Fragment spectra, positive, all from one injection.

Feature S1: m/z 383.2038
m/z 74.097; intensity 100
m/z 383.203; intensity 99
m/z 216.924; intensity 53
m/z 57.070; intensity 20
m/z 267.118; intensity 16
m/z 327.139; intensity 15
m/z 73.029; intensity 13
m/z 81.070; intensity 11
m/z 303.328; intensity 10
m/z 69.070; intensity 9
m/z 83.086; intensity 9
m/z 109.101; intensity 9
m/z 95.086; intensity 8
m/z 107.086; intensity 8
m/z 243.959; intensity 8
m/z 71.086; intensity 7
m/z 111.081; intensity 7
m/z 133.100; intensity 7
Composition C18H32NaO7+; not identified further. Another ion of the same compound would help confirm this. Retention time: 568 s.

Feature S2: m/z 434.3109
m/z 74.097; intensity 100; id C4H12N+
m/z 216.868; intensity 26
m/z 57.071; intensity 13; id C4H9+
m/z 320.254; intensity 12
m/z 90.977; intensity 4
m/z 75.100; intensity 4
m/z 303.341; intensity 3
m/z 89.060; intensity 3
m/z 121.101; intensity 3
m/z 119.085; intensity 3
Composition C22H44NO7+; not identified further. This scan alone may not settle the call. Retention time: 568 s.
Possible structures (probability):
- 7% Agaric Acid, CCCCCCCCCCCCCCCCC(C(=O)O)C(O)(CC(=O)O)C(=O)O as [M+NH4]+
- 3% CCCCCCCCCCCCCCCC(=O)NC(=O)C(O)C(O)C(O)C(O)CO as [M+H]+
- 90% something else

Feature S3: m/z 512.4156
m/z 89.060; intensity 100; id C4H9O2+
m/z 133.086; intensity 50; id C6H13O3+
m/z 177.112; intensity 11; id C8H17O4+
m/z 327.201; intensity 6
m/z 74.097; intensity 5
m/z 90.063; intensity 4
m/z 134.089; intensity 4
Tentatively Dodecylheptaglycol, CCCCCCCCCCCCOCCOCCOCCOCCOCCOCCOCCO or a related isomer (C26H54O8, [M+NH4]+). Retention time: 570 s.
Possible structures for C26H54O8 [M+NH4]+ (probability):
- 56% Dodecylheptaglycol, CCCCCCCCCCCCOCCOCCOCCOCCOCCOCCOCCO
- 44% something else

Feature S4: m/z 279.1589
m/z 149.023; intensity 100; id C8H5O3+
m/z 57.071; intensity 28; id C4H9+
m/z 95.086; intensity 22; id C7H11+
m/z 81.070; intensity 21; id C6H9+
m/z 67.055; intensity 18; id C5H7+
m/z 109.101; intensity 11; id C8H13+
m/z 69.070; intensity 9; id C5H9+
m/z 150.026; intensity 8
m/z 107.086; intensity 7; id C8H11+
m/z 123.117; intensity 7; id C9H15+
m/z 93.070; intensity 7; id C7H9+
m/z 251.142; intensity 6
m/z 121.101; intensity 6; id C9H13+
m/z 219.057; intensity 5
m/z 83.086; intensity 5; id C6H11+
m/z 71.086; intensity 5; id C5H11+
m/z 97.101; intensity 5; id C7H13+
m/z 55.055; intensity 5; id C4H7+
Tentatively Dibutyl phthalate, CCCCOC(=O)c1ccccc1C(=O)OCCCC or a related isomer (C16H22O4, [M+H]+). Retention time: 571 s.
Possible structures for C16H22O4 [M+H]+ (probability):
- 65% Dibutyl phthalate, CCCCOC(=O)c1ccccc1C(=O)OCCCC
- 6% Diisobutyl phthalate, CC(C)COC(=O)c1ccccc1C(=O)OCC(C)C
- 29% something else

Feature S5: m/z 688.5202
m/z 89.060; intensity 100; id C4H9O2+
m/z 133.086; intensity 36; id C6H13O3+
m/z 57.071; intensity 28; id C4H9+
m/z 71.086; intensity 23; id C5H11+
m/z 74.097; intensity 17
m/z 85.102; intensity 14; id C6H13+
m/z 73.065; intensity 9; id C4H9O+
m/z 87.044; intensity 9; id C4H7O2+
m/z 177.112; intensity 8; id C8H17O4+
m/z 117.091; intensity 6; id C6H13O2+
m/z 90.063; intensity 4
m/z 105.070; intensity 3
Tentatively CCCCCCCCCCCCOCCOCCOCCOCCOCCOCCOCCOCCOCCOCCOCCO or a related isomer (C34H70O12, [M+NH4]+). Retention time: 571 s.
Possible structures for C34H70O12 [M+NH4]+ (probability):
- 56% CCCCCCCCCCCCOCCOCCOCCOCCOCCOCCOCCOCCOCCOCCOCCO
- 44% something else

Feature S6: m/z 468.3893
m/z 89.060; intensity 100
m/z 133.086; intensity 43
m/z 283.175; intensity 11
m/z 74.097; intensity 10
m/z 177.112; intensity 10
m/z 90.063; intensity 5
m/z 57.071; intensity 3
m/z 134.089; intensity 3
C24H54NO7+; most likely C24H50O7 as [M+NH4]+. No structure assigned. Retention time: 572 s.
Possible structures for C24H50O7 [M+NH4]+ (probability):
- 18% Hexaethylene glycol monododecyl ether, CCCCCCCCCCCCOCCOCCOCCOCCOCCOCCO
- 6% CCCCCCCCCCC(C)OCCOCCOCCOCCOCCOCCO (in silico)
- 6% CCCCCCCC(CCCC)OCCOCCOCCOCCOCCOCCO
- 3% CCCCCCCCCC(CC)OCCOCCOCCOCCOCCOCCO (in silico)
- 67% something else

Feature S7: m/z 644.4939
m/z 89.060; intensity 100; id C4H9O2+
m/z 133.086; intensity 38; id C6H13O3+
m/z 57.071; intensity 23; id C4H9+
m/z 74.097; intensity 19
m/z 71.086; intensity 17; id C5H11+
m/z 85.102; intensity 12; id C6H13+
m/z 177.112; intensity 9; id C8H17O4+
m/z 87.044; intensity 8; id C4H7O2+
m/z 73.065; intensity 8; id C4H9O+
m/z 105.070; intensity 4; id C8H9+
m/z 117.091; intensity 3
Tentatively CCCCCCCCCCCCOCCOCCOCCOCCOCCOCCOCCOCCOCCOCCO or a related isomer (C32H66O11, [M+NH4]+). Retention time: 573 s.
Possible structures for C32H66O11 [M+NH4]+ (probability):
- 53% CCCCCCCCCCCCOCCOCCOCCOCCOCCOCCOCCOCCOCCOCCO
- 47% something else

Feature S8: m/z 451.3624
m/z 89.060; intensity 100
m/z 74.097; intensity 62
m/z 133.086; intensity 38
m/z 366.243; intensity 18
m/z 218.034; intensity 18
m/z 57.070; intensity 15; id C4H9+
m/z 367.247; intensity 14
m/z 87.045; intensity 8; id C4H7O2+
m/z 218.009; intensity 7
m/z 71.086; intensity 6; id C5H11+
m/z 90.063; intensity 5
m/z 95.086; intensity 5; id C7H11+
m/z 81.070; intensity 5; id C6H9+
m/z 109.101; intensity 5; id C8H13+
m/z 303.304; intensity 5
m/z 119.085; intensity 5; id C9H11+
m/z 199.806; intensity 4
m/z 75.100; intensity 4
Tentatively Hexaethylene glycol monododecyl ether, CCCCCCCCCCCCOCCOCCOCCOCCOCCOCCO or a related isomer (C24H50O7, [M+H]+). Retention time: 574 s.
Possible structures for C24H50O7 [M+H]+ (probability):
- 58% Hexaethylene glycol monododecyl ether, CCCCCCCCCCCCOCCOCCOCCOCCOCCOCCO
- 42% something else

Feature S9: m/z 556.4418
m/z 89.060; intensity 100; id C4H9O2+
m/z 133.086; intensity 42; id C6H13O3+
m/z 57.071; intensity 25; id C4H9+
m/z 71.086; intensity 20; id C5H11+
m/z 85.102; intensity 13; id C6H13+
m/z 177.112; intensity 10; id C8H17O4+
m/z 74.097; intensity 9
m/z 73.065; intensity 6; id C4H9O+
m/z 87.045; intensity 6; id C4H7O2+
m/z 90.063; intensity 4
Likely Octaethylene glycol monododecyl ether, CCCCCCCCCCCCOCCOCCOCCOCCOCCOCCOCCOCCO or a close isomer (C28H58O9, [M+NH4]+). Retention time: 574 s.
Possible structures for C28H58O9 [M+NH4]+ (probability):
- 74% Octaethylene glycol monododecyl ether, CCCCCCCCCCCCOCCOCCOCCOCCOCCOCCOCCOCCO
- 26% something else

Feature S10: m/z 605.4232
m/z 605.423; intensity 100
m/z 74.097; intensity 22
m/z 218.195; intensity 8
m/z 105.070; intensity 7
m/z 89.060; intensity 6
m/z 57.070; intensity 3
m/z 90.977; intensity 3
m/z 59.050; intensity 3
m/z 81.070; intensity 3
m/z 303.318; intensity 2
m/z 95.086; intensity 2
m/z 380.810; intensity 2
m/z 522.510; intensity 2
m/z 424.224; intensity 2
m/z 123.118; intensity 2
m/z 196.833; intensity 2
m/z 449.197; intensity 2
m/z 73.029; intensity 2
Composition C30H62NaO10+; not identified further. Another ion of the same compound would help confirm this. Retention time: 575 s.

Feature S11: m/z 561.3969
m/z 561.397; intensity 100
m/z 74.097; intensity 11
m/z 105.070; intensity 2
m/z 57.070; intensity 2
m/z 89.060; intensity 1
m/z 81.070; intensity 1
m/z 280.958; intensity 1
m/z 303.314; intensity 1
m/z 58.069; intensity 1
Tentative composition C28H58NaO9+. Another ion of the same compound would help confirm this. Retention time: 576 s.

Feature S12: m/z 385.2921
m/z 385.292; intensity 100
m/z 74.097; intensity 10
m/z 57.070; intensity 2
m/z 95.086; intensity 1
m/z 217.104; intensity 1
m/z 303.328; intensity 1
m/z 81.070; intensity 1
Tentative composition C20H42NaO5+. Another ion of the same compound would help confirm this. Retention time: 576 s.

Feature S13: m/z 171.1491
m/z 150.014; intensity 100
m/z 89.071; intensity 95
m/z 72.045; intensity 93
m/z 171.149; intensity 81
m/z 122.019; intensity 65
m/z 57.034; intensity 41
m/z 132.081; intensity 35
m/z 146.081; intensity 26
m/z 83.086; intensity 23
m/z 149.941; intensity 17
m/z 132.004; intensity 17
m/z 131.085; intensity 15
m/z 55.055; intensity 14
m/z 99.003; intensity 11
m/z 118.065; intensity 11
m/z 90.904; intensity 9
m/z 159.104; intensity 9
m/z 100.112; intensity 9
C9H19N2O+; most likely C9H18N2O as [M+H]+. No structure assigned. Retention time: 579 s.

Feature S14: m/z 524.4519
m/z 74.097; intensity 100
m/z 89.060; intensity 34
m/z 103.039; intensity 31; id C4H7O3+
m/z 57.071; intensity 28; id C4H9+
m/z 71.086; intensity 18; id C5H11+
m/z 133.086; intensity 13
m/z 85.102; intensity 11; id C6H13+
m/z 59.050; intensity 7; id C3H7O+
m/z 103.076; intensity 6; id C5H11O2+
m/z 87.044; intensity 6; id C4H7O2+
m/z 75.100; intensity 5
m/z 177.112; intensity 3
Composition C28H62NO7+; not identified further. Likely class: Organooxygen compounds. This scan alone may not settle the call. Retention time: 579 s.

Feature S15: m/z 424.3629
m/z 89.060; intensity 100
m/z 133.086; intensity 40
m/z 57.071; intensity 27; id C4H9+
m/z 71.086; intensity 21; id C5H11+
m/z 85.102; intensity 15; id C6H13+
m/z 74.097; intensity 14
m/z 239.149; intensity 11; id C10H23O6+
m/z 216.896; intensity 8
m/z 177.113; intensity 6
m/z 90.063; intensity 6
m/z 73.065; intensity 4; id C4H9O+
m/z 134.089; intensity 3
Tentatively Laureth-5, CCCCCCCCCCCCOCCOCCOCCOCCOCCO or a related isomer (C22H46O6, [M+NH4]+). Retention time: 579 s.
Possible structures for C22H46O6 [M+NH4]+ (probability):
- 68% Laureth-5, CCCCCCCCCCCCOCCOCCOCCOCCOCCO
- 7% CCCCCC(C)CCCCCOCCOCCOCCOCCOCCO
- 6% CCCCCCCCC(C)CCOCCOCCOCCOCCOCCO
- 3% CCCCCCC(C)CCCCOCCOCCOCCOCCOCCO
- 16% something else

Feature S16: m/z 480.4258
m/z 74.097; intensity 100
m/z 57.071; intensity 17; id C4H9+
m/z 89.060; intensity 14
m/z 103.039; intensity 11; id C4H7O3+
m/z 71.086; intensity 7; id C5H11+
m/z 133.086; intensity 5
m/z 75.100; intensity 5
m/z 85.102; intensity 4; id C6H13+
Tentative composition C26H58NO6+. Retention time: 580 s.

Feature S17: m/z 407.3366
m/z 89.060; intensity 100
m/z 57.071; intensity 43; id C4H9+
m/z 71.086; intensity 34; id C5H11+
m/z 133.086; intensity 28
m/z 85.102; intensity 18; id C6H13+
m/z 74.097; intensity 18
m/z 73.065; intensity 7; id C4H9O+
m/z 90.063; intensity 5
m/z 217.908; intensity 5
m/z 69.071; intensity 4
m/z 177.113; intensity 3
Likely Laureth-5, CCCCCCCCCCCCOCCOCCOCCOCCOCCO or a close isomer (C22H46O6, [M+H]+). Likely class: Organooxygen compounds. Retention time: 581 s.
Possible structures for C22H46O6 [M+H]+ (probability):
- 80% Laureth-5, CCCCCCCCCCCCOCCOCCOCCOCCOCCO
- 20% something else

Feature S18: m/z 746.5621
m/z 89.060; intensity 100; id C4H9O2+
m/z 133.086; intensity 46; id C6H13O3+
m/z 87.044; intensity 13; id C4H7O2+
m/z 74.097; intensity 11
m/z 177.112; intensity 10; id C8H17O4+
m/z 90.063; intensity 5
m/z 57.070; intensity 5; id C4H9+
m/z 71.086; intensity 4
C37H80NO13+; most likely C37H76O13 as [M+NH4]+. No structure assigned. Retention time: 581 s.
Possible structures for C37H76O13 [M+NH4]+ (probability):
- 46% CCCCCCCCCCCCCOCCOCCOCCOCCOCCOCCOCCOCCOCCOCCOCCOCCO
- 4% CC(C)CCCCCCCCCCOCCOCCOCCOCCOCCOCCOCCOCCOCCOCCOCCOCCO
- 50% something else

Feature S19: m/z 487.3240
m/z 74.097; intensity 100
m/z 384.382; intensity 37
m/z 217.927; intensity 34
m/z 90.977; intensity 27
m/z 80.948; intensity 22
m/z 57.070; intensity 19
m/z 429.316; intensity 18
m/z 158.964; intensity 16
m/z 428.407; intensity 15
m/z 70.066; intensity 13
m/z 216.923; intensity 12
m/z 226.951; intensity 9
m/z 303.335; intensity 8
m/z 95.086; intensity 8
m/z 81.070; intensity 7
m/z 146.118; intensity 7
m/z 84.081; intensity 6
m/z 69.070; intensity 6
Small ions: 146.118 C7H16NO2+, 95.086 C7H11+, 84.081 C5H10N+, 81.070 C6H9+, 74.097 C4H12N+, 70.066 C4H8N+, 69.070 C5H9+, 57.070 C4H9+. Formula: undetermined. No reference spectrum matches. Retention time: 582 s.

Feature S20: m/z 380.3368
m/z 89.060; intensity 100
m/z 57.071; intensity 34; id C4H9+
m/z 71.086; intensity 28; id C5H11+
m/z 133.086; intensity 27
m/z 85.102; intensity 17; id C6H13+
m/z 195.123; intensity 15; id C8H19O5+
m/z 107.071; intensity 5; id C4H11O3+
m/z 90.063; intensity 5
m/z 74.097; intensity 5
m/z 151.096; intensity 4; id C6H15O4+
m/z 177.112; intensity 4
m/z 73.065; intensity 4; id C4H9O+
m/z 380.332; intensity 4
m/z 363.310; intensity 4
m/z 99.117; intensity 3
Likely 3,6,9,12-Tetraoxatetracosan-1-ol, CCCCCCCCCCCCOCCOCCOCCOCCO or a close isomer (C20H42O5, [M+NH4]+). Retention time: 582 s.
Possible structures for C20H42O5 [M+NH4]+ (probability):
- 80% 3,6,9,12-Tetraoxatetracosan-1-ol, CCCCCCCCCCCCOCCOCCOCCOCCO
- 5% 2-[2-[2-[2-(5-methylundecoxy)ethoxy]ethoxy]ethoxy]ethanol, CCCCCCC(C)CCCCOCCOCCOCCOCCO
- 15% something else

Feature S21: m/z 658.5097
m/z 89.060; intensity 100; id C4H9O2+
m/z 133.086; intensity 47; id C6H13O3+
m/z 177.112; intensity 12; id C8H17O4+
m/z 87.045; intensity 7; id C4H7O2+
m/z 90.063; intensity 4
m/z 134.089; intensity 3
C33H72NO11+; most likely C33H68O11 as [M+NH4]+. No structure assigned. Retention time: 583 s.
Possible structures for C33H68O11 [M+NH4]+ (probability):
- 23% C13-Alcohol-10-ethoxylate, CCCCCCCCCCCCCOCCOCCOCCOCCOCCOCCOCCOCCOCCOCCO
- 20% CCCCCCCCCCCC(C)OCCOCCOCCOCCOCCOCCOCCOCCOCCOCCO
- 5% CC(C)CCCCCCCCCCOCCOCCOCCOCCOCCOCCOCCOCCOCCOCCO
- 52% something else

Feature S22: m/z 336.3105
m/z 89.060; intensity 100
m/z 57.071; intensity 42; id C4H9+
m/z 71.086; intensity 30; id C5H11+
m/z 151.096; intensity 28; id C6H15O4+
m/z 85.102; intensity 19; id C6H13+
m/z 133.086; intensity 17
m/z 83.086; intensity 10; id C6H11+
m/z 69.070; intensity 9; id C5H9+
m/z 97.101; intensity 8; id C7H13+
m/z 81.070; intensity 8; id C6H9+
m/z 95.086; intensity 7; id C7H11+
m/z 107.070; intensity 6; id C4H11O3+
m/z 109.101; intensity 6; id C8H13+
m/z 90.063; intensity 5
m/z 67.055; intensity 5; id C5H7+
m/z 123.117; intensity 5; id C9H15+
m/z 303.310; intensity 4
m/z 74.097; intensity 4
Likely Triethylene Glycol Monododecyl Ether, CCCCCCCCCCCCOCCOCCOCCO or a close isomer (C18H38O4, [M+NH4]+). Retention time: 584 s.
Possible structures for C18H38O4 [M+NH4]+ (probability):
- 77% Triethylene Glycol Monododecyl Ether, CCCCCCCCCCCCOCCOCCOCCO
- 3% 2-[2-[2-(10-methylundecoxy)ethoxy]ethoxy]ethanol, CC(C)CCCCCCCCCOCCOCCOCCO
- 20% something else

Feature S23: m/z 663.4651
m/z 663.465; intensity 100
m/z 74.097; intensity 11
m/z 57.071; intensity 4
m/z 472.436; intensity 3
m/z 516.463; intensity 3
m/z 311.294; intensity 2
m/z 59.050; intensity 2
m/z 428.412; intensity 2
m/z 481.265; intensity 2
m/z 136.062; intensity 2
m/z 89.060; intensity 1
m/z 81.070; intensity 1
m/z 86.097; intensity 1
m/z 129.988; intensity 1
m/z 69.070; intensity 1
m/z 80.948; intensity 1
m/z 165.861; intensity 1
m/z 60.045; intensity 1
Small ions: 89.060 C4H9O2+, 86.097 C5H12N+, 81.070 C6H9+, 74.097 C4H12N+, 69.070 C5H9+, 59.050 C3H7O+. Formula: undetermined. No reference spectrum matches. Retention time: 584 s.

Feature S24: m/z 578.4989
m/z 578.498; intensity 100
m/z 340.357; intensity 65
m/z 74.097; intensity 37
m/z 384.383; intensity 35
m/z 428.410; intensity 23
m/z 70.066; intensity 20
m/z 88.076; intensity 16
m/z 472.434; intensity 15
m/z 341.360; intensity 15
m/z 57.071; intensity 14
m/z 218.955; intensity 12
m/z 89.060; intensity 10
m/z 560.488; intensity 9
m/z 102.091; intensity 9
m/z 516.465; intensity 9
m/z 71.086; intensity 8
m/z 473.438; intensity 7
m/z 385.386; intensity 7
Small ions: 102.091 C5H12NO+, 89.060 C4H9O2+, 88.076 C4H10NO+, 74.097 C4H12N+, 71.086 C5H11+, 70.066 C4H8N+. Formula: undetermined. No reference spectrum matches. Retention time: 584 s.

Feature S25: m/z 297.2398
m/z 297.240; intensity 100; id C16H34NaO3+ (precursor)
m/z 74.097; intensity 15
m/z 57.071; intensity 7; id C4H9+
m/z 71.086; intensity 5; id C5H11+
m/z 81.071; intensity 3; id C6H9+
m/z 217.842; intensity 3
m/z 109.102; intensity 3; id C8H13+
m/z 95.086; intensity 3; id C7H11+
m/z 145.101; intensity 3
m/z 83.086; intensity 2; id C6H11+
m/z 253.195; intensity 2
m/z 69.070; intensity 2; id C5H9+
m/z 213.115; intensity 2
m/z 155.085; intensity 2
m/z 67.055; intensity 2; id C5H7+
m/z 93.070; intensity 1; id C7H9+
m/z 97.102; intensity 1; id C7H13+
m/z 55.055; intensity 1; id C4H7+
Composition C16H34NaO3+; not identified further. Another ion of the same compound would help confirm this. Retention time: 585 s.

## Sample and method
Source given for the study: environmental samples
Instrument: Q Exactive HF
Preparation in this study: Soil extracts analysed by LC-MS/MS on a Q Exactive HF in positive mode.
Setting: forest
Method: positive mode LC-MS/MS, Q Exactive HF
Material: forest soil
Data set: Tuebingen Forest Soil Meta-Metabolome
